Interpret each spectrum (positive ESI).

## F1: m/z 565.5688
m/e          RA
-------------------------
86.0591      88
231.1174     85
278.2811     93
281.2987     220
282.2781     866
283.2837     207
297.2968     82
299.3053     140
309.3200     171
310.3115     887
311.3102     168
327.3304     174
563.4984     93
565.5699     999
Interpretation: [M+H]+ of C36H72N2O2; a weak lead is N-[2-(hexadecanoylamino)ethyl]octadecanamide, CCCCCCCCCCCCCCCCCC(=O)NCCNC(=O)CCCCCCCCCCCCCCC or something close to it. This scan alone may not settle the call. Estimated probability 0.68. RT = 9.7 min.
Structure candidates for C36H72N2O2 [M+H]+, most likely first: N-[2-(hexadecanoylamino)ethyl]octadecanamide, CCCCCCCCCCCCCCCCCC(=O)NCCNC(=O)CCCCCCCCCCCCCCC: 68% | none of these: 32%
Peak formulas, by exact mass: 565.5699: C36H73N2O2+ (precursor) | 310.3115: C20H40NO+ | 299.3053: C18H39N2O+ | 282.2781: C18H36NO+ | 86.0591: C4H8NO+

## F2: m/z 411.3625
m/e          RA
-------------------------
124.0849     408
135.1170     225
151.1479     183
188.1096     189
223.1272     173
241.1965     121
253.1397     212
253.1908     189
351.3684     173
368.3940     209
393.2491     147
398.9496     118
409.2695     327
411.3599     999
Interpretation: Best ion formula, uncertain: C29H47O+. This scan alone may not settle the call. Much of the strong signal is not assigned to this ion. RT = 9.8 min

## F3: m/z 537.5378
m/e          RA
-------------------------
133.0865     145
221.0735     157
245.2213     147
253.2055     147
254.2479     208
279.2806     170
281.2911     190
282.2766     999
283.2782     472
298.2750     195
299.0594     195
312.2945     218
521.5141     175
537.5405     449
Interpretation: Best ion formula, uncertain: C34H69N2O2+. This scan alone may not settle the call. RT = 9.8 min

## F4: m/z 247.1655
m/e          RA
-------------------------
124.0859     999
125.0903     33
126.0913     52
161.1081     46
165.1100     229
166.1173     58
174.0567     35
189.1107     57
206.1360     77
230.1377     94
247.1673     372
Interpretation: Composition C12H19N6+; not identified further. This scan alone may not settle the call. Estimated probability 0.96. RT = 9.9 min.
Peak formulas, by exact mass: 247.1673: C12H19N6+ (precursor) | 161.1081: C10H13N2+ | 124.0859: C6H10N3+

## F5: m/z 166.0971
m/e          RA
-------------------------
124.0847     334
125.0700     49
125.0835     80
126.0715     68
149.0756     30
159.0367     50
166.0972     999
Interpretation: Best ion formula, uncertain: C8H12N3O+. This scan alone may not settle the call. RT = 9.9 min

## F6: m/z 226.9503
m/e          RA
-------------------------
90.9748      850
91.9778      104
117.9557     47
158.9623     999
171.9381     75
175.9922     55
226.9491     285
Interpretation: Likely inorganic or metal-containing ion. Estimated probability 0.80. RT = 9.9 min

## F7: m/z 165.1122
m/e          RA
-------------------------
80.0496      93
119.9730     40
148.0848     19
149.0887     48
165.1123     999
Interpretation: Best ion formula, uncertain: C8H13N4+. RT = 9.9 min

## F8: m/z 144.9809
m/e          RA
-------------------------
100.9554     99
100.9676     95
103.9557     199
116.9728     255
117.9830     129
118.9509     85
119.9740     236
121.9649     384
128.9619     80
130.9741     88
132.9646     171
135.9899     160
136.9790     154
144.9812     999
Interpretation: Likely inorganic or metal-containing ion. This scan alone may not settle the call. Estimated probability 0.76. RT = 10.0 min

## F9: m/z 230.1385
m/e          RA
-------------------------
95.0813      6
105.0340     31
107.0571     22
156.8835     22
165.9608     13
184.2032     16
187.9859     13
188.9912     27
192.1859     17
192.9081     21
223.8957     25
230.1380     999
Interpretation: Best ion formula, uncertain: C11H20NO4+. This ion alone may not settle the call. RT = 10.0 min

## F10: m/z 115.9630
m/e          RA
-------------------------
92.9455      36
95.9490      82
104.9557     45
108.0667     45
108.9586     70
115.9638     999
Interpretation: Likely inorganic or metal-containing ion. This scan alone may not settle the call. Estimated probability 0.67. RT = 10.0 min

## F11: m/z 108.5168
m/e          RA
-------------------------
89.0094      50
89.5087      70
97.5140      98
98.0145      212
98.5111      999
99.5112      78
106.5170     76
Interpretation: Likely inorganic or metal-containing ion. This scan alone may not settle the call. Estimated probability 0.78. RT = 10.0 min

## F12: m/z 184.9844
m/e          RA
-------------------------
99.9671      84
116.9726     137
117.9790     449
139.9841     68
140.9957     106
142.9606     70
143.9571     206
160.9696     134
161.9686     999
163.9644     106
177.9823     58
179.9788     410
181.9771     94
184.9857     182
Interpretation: Likely inorganic or metal-containing ion. Estimated probability 0.80. RT = 10.0 min

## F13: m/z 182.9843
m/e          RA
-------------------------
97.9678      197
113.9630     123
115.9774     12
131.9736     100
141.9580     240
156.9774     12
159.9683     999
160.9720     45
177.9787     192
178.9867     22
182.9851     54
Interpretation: Likely inorganic or metal-containing ion. Estimated probability 0.80. RT = 10.0 min

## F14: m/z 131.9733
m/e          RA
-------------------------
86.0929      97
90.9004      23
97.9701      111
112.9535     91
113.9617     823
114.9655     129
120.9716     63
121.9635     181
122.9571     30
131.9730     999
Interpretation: Likely inorganic or metal-containing ion. Estimated probability 0.80. RT = 10.0 min

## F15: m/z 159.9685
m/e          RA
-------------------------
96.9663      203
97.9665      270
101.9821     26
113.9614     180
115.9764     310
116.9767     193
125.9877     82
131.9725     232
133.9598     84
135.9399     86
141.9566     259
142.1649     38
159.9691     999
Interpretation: Best ion formula, uncertain: C4H2NO4S+. This scan alone may not settle the call. RT = 10.0 min

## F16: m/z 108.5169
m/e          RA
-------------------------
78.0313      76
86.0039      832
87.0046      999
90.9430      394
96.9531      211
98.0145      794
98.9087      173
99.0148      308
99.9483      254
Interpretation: Likely inorganic or metal-containing ion. This scan alone may not settle the call. Estimated probability 0.75. RT = 10.0 min

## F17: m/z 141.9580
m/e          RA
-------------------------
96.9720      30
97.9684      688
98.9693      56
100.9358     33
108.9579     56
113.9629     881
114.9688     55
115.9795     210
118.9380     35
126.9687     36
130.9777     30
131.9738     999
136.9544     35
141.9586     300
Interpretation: Likely inorganic or metal-containing ion. Estimated probability 0.80. RT = 10.0 min

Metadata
Source: Homo sapiens
Mass spectrometer: maXis
Study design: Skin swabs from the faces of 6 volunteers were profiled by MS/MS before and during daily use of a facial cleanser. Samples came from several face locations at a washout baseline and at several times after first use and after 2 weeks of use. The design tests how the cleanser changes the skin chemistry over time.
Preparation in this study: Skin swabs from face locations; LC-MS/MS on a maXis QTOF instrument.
Treatment: Colgate facial cleanser
Material: facial skin swab
Time: day 1, 0 hours after first use
Data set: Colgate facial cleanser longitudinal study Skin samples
